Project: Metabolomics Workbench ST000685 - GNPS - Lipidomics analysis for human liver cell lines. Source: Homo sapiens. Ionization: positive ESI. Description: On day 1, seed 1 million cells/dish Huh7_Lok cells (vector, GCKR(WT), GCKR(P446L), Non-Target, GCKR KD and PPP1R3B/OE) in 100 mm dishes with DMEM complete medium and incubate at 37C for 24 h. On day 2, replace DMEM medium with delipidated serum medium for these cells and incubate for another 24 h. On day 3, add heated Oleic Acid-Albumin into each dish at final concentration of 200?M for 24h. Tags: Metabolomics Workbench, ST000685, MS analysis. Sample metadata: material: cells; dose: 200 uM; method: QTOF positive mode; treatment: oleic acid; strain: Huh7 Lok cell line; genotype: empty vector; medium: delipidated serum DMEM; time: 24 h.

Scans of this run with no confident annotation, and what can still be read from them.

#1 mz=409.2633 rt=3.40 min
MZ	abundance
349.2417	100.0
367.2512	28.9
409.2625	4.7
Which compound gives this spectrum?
Neutral losses: C2H2O to 367.2512, C2H4O2 to 349.2417.

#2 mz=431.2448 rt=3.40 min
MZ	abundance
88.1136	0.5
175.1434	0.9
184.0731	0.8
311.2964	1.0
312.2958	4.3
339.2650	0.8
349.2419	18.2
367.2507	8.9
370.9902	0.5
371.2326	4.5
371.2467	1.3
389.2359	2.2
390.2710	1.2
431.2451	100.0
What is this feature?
Ranked ion formulas (unconfirmed): C26H31N4O2+ 0.21.

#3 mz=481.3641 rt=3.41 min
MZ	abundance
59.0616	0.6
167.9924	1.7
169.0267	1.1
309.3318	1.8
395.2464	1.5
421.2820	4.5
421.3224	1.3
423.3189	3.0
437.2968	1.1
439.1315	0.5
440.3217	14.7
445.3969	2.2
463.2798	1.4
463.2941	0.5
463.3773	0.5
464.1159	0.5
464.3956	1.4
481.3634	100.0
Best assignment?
Ranked ion formulas (unconfirmed): C27H49N2O5+ 0.10.
